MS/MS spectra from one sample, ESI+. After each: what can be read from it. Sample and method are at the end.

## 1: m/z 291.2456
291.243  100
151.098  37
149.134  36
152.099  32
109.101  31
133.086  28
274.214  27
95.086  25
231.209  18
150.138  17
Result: Tentative composition C18H31N2O+. A better scan would help confirm this. Retention 341 s.

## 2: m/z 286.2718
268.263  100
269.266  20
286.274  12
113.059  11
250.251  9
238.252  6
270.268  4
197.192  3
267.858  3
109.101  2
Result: Tentatively 1-aminoheptadec-3-ene-1,2-diol, CCCCCCCCCCCCCC=CC(O)C(N)O or a related isomer (C17H35NO2, [M+H]+). Retention 306 s.
Peaks: 286.274: C17H36NO2+ (precursor); 268.263: C17H34NO+ (H2O lost); 250.251: C17H32N+ (2 H2O lost); 238.252: C16H32N+ (CH4O2 lost); 113.059: C6H9O2+

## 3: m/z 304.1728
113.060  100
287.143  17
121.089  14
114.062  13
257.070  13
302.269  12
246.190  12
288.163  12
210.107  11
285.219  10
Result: Ion C14H26NO6+, likely [M+NH4]+ of C14H22O6; structure open. A better scan would help confirm this. Retention 345 s.
Structure candidates for C14H22O6 [M+NH4]+, most likely first: C=C(C)C(=O)OCCOCCOCCOC(=O)C(=C)C (0.40); CC=CC(=O)OCCOCCOCCOC(=O)C=CC (0.03); something else (0.57)
Peaks: 113.060: C6H9O2+

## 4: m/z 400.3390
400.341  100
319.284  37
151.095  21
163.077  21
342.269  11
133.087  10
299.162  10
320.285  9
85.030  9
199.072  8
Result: Tentative composition C23H46NO4+. A better scan would help confirm this. Retention 368 s.
Peaks: 400.341: C23H46NO4+ (precursor); 319.284: C18H39O4+ (C5H7N lost); 163.077: C10H11O2+; 151.095: C6H15O4+; 85.030: C4H5O2+

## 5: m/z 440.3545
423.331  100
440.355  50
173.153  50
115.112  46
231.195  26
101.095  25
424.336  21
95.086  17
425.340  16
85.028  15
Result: Losses from the precursor: NH3 to 423.331. Fragments with one fitting formula: 95.086 C7H11+. Formula: undetermined. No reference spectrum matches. Retention 341 s.

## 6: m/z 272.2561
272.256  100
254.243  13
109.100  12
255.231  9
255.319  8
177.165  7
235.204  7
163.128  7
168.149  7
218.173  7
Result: Tentative composition C16H34NO2+. A better scan would help confirm this. Retention 364 s.

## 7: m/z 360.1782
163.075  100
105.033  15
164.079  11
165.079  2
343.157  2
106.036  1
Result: Tentatively Di(propylene glycol) dibenzoate, CC(COCC(C)OC(=O)c1ccccc1)OC(=O)c1ccccc1 (C20H22O5, [M+NH4]+). Retention 365 s.
Structure candidates for C20H22O5 [M+NH4]+, most likely first: Di(propylene glycol) dibenzoate, CC(COCC(C)OC(=O)c1ccccc1)OC(=O)c1ccccc1 (0.63); 2-(2-benzoyloxypropoxy)propyl benzoate, CC(COC(=O)c1ccccc1)OCC(C)OC(=O)c1ccccc1 (0.14); 2-(1-benzoyloxypropan-2-yloxy)propyl benzoate, CC(COC(=O)c1ccccc1)OC(C)COC(=O)c1ccccc1 (0.06); 3-(3-benzoyloxypropoxy)propyl benzoate, O=C(OCCCOCCCOC(=O)c1ccccc1)c1ccccc1 (0.04); something else (0.13)
Peaks: 163.075: C10H11O2+; 105.033: C7H5O+

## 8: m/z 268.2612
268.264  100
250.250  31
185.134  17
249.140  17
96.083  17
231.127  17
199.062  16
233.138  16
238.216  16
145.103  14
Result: Tentative composition C17H34NO+. A better scan would help confirm this. Retention 308 s.

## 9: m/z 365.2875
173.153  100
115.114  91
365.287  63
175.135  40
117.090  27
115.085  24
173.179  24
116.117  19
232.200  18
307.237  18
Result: Tentative composition C19H41O6+. A better scan would help confirm this. Some main peaks are unassigned, so the spectrum may be mixed. Retention 316 s.

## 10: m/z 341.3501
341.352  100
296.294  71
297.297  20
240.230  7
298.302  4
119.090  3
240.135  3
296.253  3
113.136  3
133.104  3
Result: Ion C21H45N2O+, likely [M+H]+ of C21H44N2O; structure open. A better scan would help confirm this. Retention 351 s.
Structure candidates for C21H44N2O [M+H]+, most likely first: N-[3-(dimethylamino)propyl]hexadecanamide, CCCCCCCCCCCCCCCC(=O)NCCCN(C)C (0.40); N-[2-(dimethylamino)ethyl]heptadecanamide, CCCCCCCCCCCCCCCCC(=O)NCCN(C)C (0.05); something else (0.55)
Peaks: 341.352: C21H45N2O+ (precursor); 296.294: C19H38NO+ (C2H7N lost); 240.230: C15H30NO+

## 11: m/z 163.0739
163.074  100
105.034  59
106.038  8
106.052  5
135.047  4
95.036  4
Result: Tentative composition C10H11O2+. Retention 362 s.
Structure candidates for C10H10O2 [M+H]+, most likely first: Allyl benzoate, C=CCOC(=O)c1ccccc1 (0.34); Benzoylacetone, CC(=O)CC(=O)c1ccccc1 (0.05); something else (0.61)
Peaks: 163.074: C10H11O2+ (precursor); 105.034: C7H5O+ (C3H6O lost)

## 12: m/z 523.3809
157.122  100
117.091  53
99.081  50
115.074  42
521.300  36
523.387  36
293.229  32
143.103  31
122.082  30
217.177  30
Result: Tentative composition C27H55O9+. A better scan would help confirm this. Some main peaks are unassigned, so the spectrum may be mixed. Retention 347 s.

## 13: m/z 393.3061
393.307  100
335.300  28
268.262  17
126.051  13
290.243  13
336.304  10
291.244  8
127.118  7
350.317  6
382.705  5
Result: Tentatively Myristamidopropyl betaine, CCCCCCCCCCCCCC(=O)NCCC[N+](C)(C)CC(=O)[O-] or a related isomer (C21H42N2O3, [M+Na]+). Class: Carboxylic acids and derivatives. A better scan would help confirm this. Retention 313 s.
Structure candidates for C21H42N2O3 [M+Na]+, most likely first: Myristamidopropyl betaine, CCCCCCCCCCCCCC(=O)NCCC[N+](C)(C)CC(=O)[O-] (0.66); something else (0.34)
Peaks: 393.307: C21H42N2NaO3+ (precursor); 335.300: C19H40N2NaO+ (C2H2O2 lost); 290.243: C17H33NNaO+; 268.262: C17H34NO+; 126.051: C4H9NNaO2+

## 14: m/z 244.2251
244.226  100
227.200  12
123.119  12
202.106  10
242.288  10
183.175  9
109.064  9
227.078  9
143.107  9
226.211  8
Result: Tentative composition C14H30NO2+. A better scan would help confirm this. Retention 322 s.

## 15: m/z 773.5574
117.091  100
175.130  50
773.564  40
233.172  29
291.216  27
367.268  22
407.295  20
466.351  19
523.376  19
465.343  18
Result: Tentatively CC(O)COC(C)COC(C)COC(C)COC(C)COC(C)COC(C)COC(C)COC(C)COC(C)COC(C)COC(C)COC(C)CO (C39H80O14, [M+H]+). A better scan would help confirm this. Retention 350 s.
Structure candidates for C39H80O14 [M+H]+, most likely first: CC(O)COC(C)COC(C)COC(C)COC(C)COC(C)COC(C)COC(C)COC(C)COC(C)COC(C)COC(C)COC(C)CO (0.61); something else (0.39)
Peaks: 773.564: C39H81O14+ (precursor); 465.343: C24H49O8+; 407.295: C28H39O2+; 367.268: C18H39O7+; 291.216: C15H31O5+; 117.091: C6H13O2+

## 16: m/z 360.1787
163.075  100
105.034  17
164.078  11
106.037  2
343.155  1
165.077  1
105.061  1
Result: Tentatively Di(propylene glycol) dibenzoate, CC(COCC(C)OC(=O)c1ccccc1)OC(=O)c1ccccc1 (C20H22O5, [M+NH4]+). Retention 364 s.
Structure candidates for C20H22O5 [M+NH4]+, most likely first: Di(propylene glycol) dibenzoate, CC(COCC(C)OC(=O)c1ccccc1)OC(=O)c1ccccc1 (0.63); 2-(2-benzoyloxypropoxy)propyl benzoate, CC(COC(=O)c1ccccc1)OCC(C)OC(=O)c1ccccc1 (0.14); 2-(1-benzoyloxypropan-2-yloxy)propyl benzoate, CC(COC(=O)c1ccccc1)OC(C)COC(=O)c1ccccc1 (0.06); 3-(3-benzoyloxypropoxy)propyl benzoate, O=C(OCCCOCCCOC(=O)c1ccccc1)c1ccccc1 (0.04); something else (0.13)
Peaks: 163.075: C10H11O2+; 105.034: C7H5O+

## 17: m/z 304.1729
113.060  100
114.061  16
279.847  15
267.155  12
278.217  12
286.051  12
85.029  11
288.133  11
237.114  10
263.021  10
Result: Ion C14H26NO6+, likely [M+NH4]+ of C14H22O6; structure open. A better scan would help confirm this. Retention 345 s.
Structure candidates for C14H22O6 [M+NH4]+, most likely first: C=C(C)C(=O)OCCOCCOCCOC(=O)C(=C)C (0.45); CC=CC(=O)OCCOCCOCCOC(=O)C=CC (0.04); something else (0.51)
Peaks: 237.114: C13H17O4+ (CH9NO2 lost); 113.060: C6H9O2+; 85.029: C4H5O2+

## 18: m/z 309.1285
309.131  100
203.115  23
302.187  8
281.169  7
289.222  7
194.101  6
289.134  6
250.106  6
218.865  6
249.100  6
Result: Tentative composition C14H22NaO6+. This ion alone may not settle the call. Retention 358 s.

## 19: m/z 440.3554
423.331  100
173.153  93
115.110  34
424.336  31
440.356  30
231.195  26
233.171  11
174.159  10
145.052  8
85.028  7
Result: Ion C22H50NO7+, likely [M+NH4]+ of C22H46O7; structure open. A better scan would help confirm this. Retention 339 s.
Structure candidates for C22H46O7 [M+NH4]+, most likely first: CCCCOCC(C)OCC(C)OCC(C)OCC(C)OCC(C)OCC(C)O (0.30); CCCCOC(C)COC(C)COC(C)COC(C)COC(C)COC(C)CO (0.13); CC(C)COC(C)COC(C)COC(C)COC(C)COC(C)COC(C)CO (0.06); something else (0.51)
Peaks: 440.356: C22H50NO7+ (precursor); 423.331: C22H47O7+ (NH3 lost); 231.195: C13H27O3+; 173.153: C10H21O2+; 115.110: C7H15O+; 85.028: C4H5O2+

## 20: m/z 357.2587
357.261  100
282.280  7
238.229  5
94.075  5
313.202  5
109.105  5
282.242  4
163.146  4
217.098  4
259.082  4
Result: Tentative composition C18H38NaO5+. This ion alone may not settle the call. Retention 344 s.

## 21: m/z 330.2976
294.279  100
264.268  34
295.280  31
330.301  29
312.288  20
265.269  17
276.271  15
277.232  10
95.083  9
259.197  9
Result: Tentative composition C19H40NO3+. Retention 302 s.
Peaks: 330.301: C19H40NO3+ (precursor); 312.288: C19H38NO2+ (H2O lost); 294.279: C19H36NO+ (2 H2O lost); 276.271: C19H34N+ (3 H2O lost); 264.268: C18H34N+ (CH6O3 lost)

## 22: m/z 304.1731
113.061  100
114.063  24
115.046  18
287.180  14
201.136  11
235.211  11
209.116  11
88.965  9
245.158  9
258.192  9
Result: Ion C14H26NO6+, likely [M+NH4]+ of C14H22O6; structure open. A better scan would help confirm this. Retention 347 s.
Structure candidates for C14H22O6 [M+NH4]+, most likely first: C=C(C)C(=O)OCCOCCOCCOC(=O)C(=C)C (0.45); CC=CC(=O)OCCOCCOCCOC(=O)C=CC (0.04); something else (0.51)
Peaks: 209.116: C12H17O3+ (C2H9NO3 lost); 113.061: C6H9O2+

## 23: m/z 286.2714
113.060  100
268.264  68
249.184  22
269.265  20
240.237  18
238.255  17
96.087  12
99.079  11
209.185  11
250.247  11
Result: Tentative composition C17H36NO2+. Retention 309 s.
Peaks: 268.264: C17H34NO+ (H2O lost); 238.255: C16H32N+ (CH4O2 lost); 113.060: C6H9O2+; 99.079: C6H11O+

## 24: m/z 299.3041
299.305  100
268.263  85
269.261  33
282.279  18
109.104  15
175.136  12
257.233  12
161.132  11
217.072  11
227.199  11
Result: Tentative composition C18H39N2O+. Retention 309 s.
Structure candidates for C18H38N2O [M+H]+, most likely first: N-[3-(methylamino)propyl]tetradecanamide, CCCCCCCCCCCCCC(=O)NCCCNC (0.14); something else (0.86)
Peaks: 299.305: C18H39N2O+ (precursor); 282.279: C18H36NO+ (NH3 lost); 269.261: C16H33N2O+ (C2H6 lost); 268.263: C17H34NO+ (CH5N lost); 161.132: C12H17+

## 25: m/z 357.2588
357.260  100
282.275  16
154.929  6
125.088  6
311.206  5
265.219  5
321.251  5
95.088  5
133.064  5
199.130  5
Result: Tentative composition C18H38NaO5+. This ion alone may not settle the call. Retention 343 s.

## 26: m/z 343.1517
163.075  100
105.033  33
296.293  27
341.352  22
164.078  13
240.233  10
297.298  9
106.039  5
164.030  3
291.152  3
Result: [M+H]+ of C20H22O5; probably Di(propylene glycol) dibenzoate, CC(COCC(C)OC(=O)c1ccccc1)OC(=O)c1ccccc1 or a near isomer. Retention 357 s.
Structure candidates for C20H22O5 [M+H]+, most likely first: Di(propylene glycol) dibenzoate, CC(COCC(C)OC(=O)c1ccccc1)OC(=O)c1ccccc1 (0.43); 2-(2-benzoyloxypropoxy)propyl benzoate, CC(COC(=O)c1ccccc1)OCC(C)OC(=O)c1ccccc1 (0.17); 2-(1-benzoyloxypropan-2-yloxy)propyl benzoate, CC(COC(=O)c1ccccc1)OC(C)COC(=O)c1ccccc1 (0.10); 3-(3-benzoyloxypropoxy)propyl benzoate, O=C(OCCCOCCCOC(=O)c1ccccc1)c1ccccc1 (0.07); something else (0.23)
Peaks: 163.075: C10H11O2+; 105.033: C7H5O+

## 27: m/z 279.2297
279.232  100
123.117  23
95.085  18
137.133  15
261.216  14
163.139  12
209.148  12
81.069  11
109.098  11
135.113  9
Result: Tentative composition C18H31O2+. Retention 354 s.

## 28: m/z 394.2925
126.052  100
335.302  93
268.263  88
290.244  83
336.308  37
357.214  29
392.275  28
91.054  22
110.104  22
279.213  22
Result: Formula: undetermined. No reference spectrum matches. Retention 312 s.

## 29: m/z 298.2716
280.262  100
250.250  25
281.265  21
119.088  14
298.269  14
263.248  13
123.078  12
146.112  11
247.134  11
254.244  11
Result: Tentative composition C18H36NO2+. Retention 303 s.

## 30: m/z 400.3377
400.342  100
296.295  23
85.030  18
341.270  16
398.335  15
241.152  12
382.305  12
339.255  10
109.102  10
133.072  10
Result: Tentative composition C23H46NO4+. A better scan would help confirm this. Retention 360 s.

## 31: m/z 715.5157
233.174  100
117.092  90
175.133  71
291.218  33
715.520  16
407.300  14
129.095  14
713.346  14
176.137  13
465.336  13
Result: [M+H]+ of C36H74O13, probably PPG (12), CC(O)COC(C)COC(C)COC(C)COC(C)COC(C)COC(C)COC(C)COC(C)COC(C)COC(C)COC(C)CO. Retention 334 s.
Structure candidates for C36H74O13 [M+H]+, most likely first: PPG (12), CC(O)COC(C)COC(C)COC(C)COC(C)COC(C)COC(C)COC(C)COC(C)COC(C)COC(C)COC(C)CO (0.83); something else (0.17)
Peaks: 715.520: C36H75O13+ (precursor); 407.300: C21H43O7+; 291.218: C15H31O5+; 233.174: C12H25O4+; 175.133: C9H19O3+; 117.092: C6H13O2+

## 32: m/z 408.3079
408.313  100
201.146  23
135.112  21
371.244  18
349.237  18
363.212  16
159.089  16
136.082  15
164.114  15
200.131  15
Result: Tentative composition C24H42NO4+. A better scan would help confirm this. Some main peaks are unassigned, so the spectrum may be mixed. Retention 333 s.

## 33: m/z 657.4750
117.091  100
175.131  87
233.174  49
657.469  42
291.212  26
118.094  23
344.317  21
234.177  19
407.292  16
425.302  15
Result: [M+H]+ of C33H68O12, probably PPG (11), CC(O)COC(C)COC(C)COC(C)COC(C)COC(C)COC(C)COC(C)COC(C)COC(C)COC(C)CO. Retention 318 s.
Structure candidates for C33H68O12 [M+H]+, most likely first: PPG (11), CC(O)COC(C)COC(C)COC(C)COC(C)COC(C)COC(C)COC(C)COC(C)COC(C)COC(C)CO (0.83); something else (0.17)
Peaks: 291.212: C22H27+; 233.174: C12H25O4+; 175.131: C9H19O3+; 117.091: C6H13O2+

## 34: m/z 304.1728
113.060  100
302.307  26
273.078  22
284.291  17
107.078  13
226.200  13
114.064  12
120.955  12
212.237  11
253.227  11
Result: Tentative formulas, best first: C14H26NO6+, score 0.11. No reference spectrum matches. Retention 334 s.

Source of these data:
Source: Homo sapiens
MS platform: maXis
Preparation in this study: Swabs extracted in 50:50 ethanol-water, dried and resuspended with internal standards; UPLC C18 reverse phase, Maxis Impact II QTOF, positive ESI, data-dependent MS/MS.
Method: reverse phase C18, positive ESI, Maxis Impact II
Material: skin swab, armpit
Time: Week 3
Clinical group: healthy
Dataset: Lululemon clothes study
